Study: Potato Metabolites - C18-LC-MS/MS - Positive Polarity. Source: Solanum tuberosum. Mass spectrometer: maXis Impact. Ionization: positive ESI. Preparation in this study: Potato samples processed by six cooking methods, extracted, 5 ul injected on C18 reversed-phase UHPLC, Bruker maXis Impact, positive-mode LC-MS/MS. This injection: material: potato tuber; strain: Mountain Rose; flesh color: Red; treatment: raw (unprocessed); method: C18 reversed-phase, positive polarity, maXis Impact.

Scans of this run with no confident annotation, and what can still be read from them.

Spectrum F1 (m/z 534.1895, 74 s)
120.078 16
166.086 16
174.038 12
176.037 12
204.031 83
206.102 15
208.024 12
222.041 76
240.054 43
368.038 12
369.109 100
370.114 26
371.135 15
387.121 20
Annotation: Ranked ion formulas (unconfirmed): C25H32N3O8S+ 0.09.

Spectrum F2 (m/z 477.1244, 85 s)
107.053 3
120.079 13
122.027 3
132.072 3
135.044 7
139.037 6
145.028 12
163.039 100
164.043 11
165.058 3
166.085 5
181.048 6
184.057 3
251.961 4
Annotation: Ion formula probably C19H26NO11S+. The selected precursor is its M+1 isotope peak.

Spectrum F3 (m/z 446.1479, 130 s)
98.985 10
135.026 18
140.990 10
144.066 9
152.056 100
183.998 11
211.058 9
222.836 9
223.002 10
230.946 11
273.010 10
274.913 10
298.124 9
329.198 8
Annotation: By mass alone: 144.066 C6H10NO3+. Ranked ion formulas (unconfirmed): C19H28NO9S+ 0.31.
